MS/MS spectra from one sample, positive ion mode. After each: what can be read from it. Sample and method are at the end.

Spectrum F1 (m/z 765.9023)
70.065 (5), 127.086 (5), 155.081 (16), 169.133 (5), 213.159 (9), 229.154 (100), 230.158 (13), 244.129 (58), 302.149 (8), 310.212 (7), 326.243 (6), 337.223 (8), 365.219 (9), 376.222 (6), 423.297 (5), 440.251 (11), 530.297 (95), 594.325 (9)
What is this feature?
Fragments with one fitting formula: 169.133 C9H17N2O+, 155.081 C7H11N2O2+. Formula: undetermined. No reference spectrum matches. It comes off at 5.3 min.

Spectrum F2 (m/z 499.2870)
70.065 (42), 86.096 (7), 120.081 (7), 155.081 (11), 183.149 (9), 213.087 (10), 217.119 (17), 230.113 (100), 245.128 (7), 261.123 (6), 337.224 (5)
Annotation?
Fragments with one fitting formula: 155.081 C7H11N2O2+, 120.081 C8H10N+, 86.096 C5H12N+, 70.065 C4H8N+. Possible markers: 70.065 (proline immonium). Formula: undetermined. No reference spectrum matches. It comes off at 5.9 min.

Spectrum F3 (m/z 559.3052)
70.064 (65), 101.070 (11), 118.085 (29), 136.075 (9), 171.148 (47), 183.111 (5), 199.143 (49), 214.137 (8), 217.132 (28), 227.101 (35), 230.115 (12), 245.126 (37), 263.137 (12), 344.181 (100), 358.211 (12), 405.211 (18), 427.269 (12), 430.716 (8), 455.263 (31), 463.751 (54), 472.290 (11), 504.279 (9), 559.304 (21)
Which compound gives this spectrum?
Fragments with one fitting formula: 118.085 C5H12NO2+, 101.070 C4H9N2O+, 70.064 C4H8N+. Possible markers: 70.064 (proline immonium). Formula: undetermined. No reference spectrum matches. It comes off at 6.2 min.

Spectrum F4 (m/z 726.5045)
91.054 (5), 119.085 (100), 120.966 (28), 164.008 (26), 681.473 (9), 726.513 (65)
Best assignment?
Fragments with one fitting formula: 119.085 C9H11+, 91.054 C7H7+. Formula: undetermined. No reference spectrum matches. It comes off at 20.1 min.

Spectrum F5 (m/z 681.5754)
70.065 (18, C4H8N+), 115.086 (100, C5H11N2O+), 133.097 (8, C5H13N2O2+), 159.077 (5, C6H11N2O3+), 333.291 (6), 352.285 (14, C24H36N2+•), 681.577 (48, C40H77N2O6+ (precursor))
Annotation?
Tentatively CCCCCCCCCCCCCC(CC(=O)NC(CCCN)C(=O)O)OC(=O)CC(O)CCCCCCCC1CC1CCCCCC or a related isomer (C40H76N2O6, [M+H]+). Class: Carboxylic acids and derivatives. Estimated probability 0.52. It comes off at 14.0 min.
Structure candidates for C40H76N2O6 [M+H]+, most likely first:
- CCCCCCCCCCCCCC(CC(=O)NC(CCCN)C(=O)O)OC(=O)C(O)CCCCCCCCC1CC1CCCCCC (0.30)
- CCCCCCCCCCCCCC(CC(=O)NC(CCCN)C(=O)O)OC(=O)CC(O)CCCCCCCC1CC1CCCCCC (0.30)
- something else (0.40)

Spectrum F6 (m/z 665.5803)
70.065 (23, C4H8N+), 115.086 (100, C5H11N2O+), 133.097 (7, C5H13N2O2+), 159.077 (4, C6H11N2O3+), 237.222 (5, C16H29O+), 333.290 (6, C21H37N2O+), 352.285 (11, C24H36N2+•), 369.311 (7, C21H41N2O3+), 665.583 (73, C40H77N2O5+ (precursor))
What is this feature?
Ion C40H77N2O5+, likely [M+H]+ of C40H76N2O5; structure open. Estimated probability 0.97. It comes off at 20.3 min.
Structure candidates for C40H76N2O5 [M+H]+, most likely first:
- CCCCCCCCCCCCCC(CC(=O)NC(CCCN)C(=O)O)OC(=O)CCCCCCCCCC1CC1CCCCCC (0.30)
- CCCCCCCCCC=CCCCCCCCC(=O)OC(CCCCCCCC)CCCCCCC(=O)NC(CCCN)C(=O)O (0.12)
- CCCCCCC=CCCCCCCCC(=O)OC(CCCCCCCCCC)CCCCCCCC(=O)NC(CCCN)C(=O)O (0.03)
- something else (0.55)

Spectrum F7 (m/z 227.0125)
130.064 (9, C9H8N+ (loss of CHCl2N)), 156.068 (100), 164.025 (50, C9H7ClN+ (loss of CH2ClN)), 166.023 (9), 192.044 (77, C10H9ClN2+•), 227.013 (59, C10H9Cl2N2+ (precursor))
Identity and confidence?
Ion C10H9Cl2N2+, likely [M+H]+ of C10H8Cl2N2; structure open. Estimated probability 0.97. It comes off at 9.4 min.
Structure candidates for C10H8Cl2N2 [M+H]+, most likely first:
- aminopyrrolnitrin, Nc1c(Cl)cccc1-c1c[nH]cc1Cl (0.44)
- 3,7-dichloronaphthalene-2,6-diamine, Nc1cc2cc(Cl)c(N)cc2cc1Cl (0.03)
- something else (0.53)

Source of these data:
Species: Burkholderia ambifaria
MS platform: impact II
Sample metadata: time: 24 h; extract: solid-phase extraction; strain: HI4274; medium: LB
Study: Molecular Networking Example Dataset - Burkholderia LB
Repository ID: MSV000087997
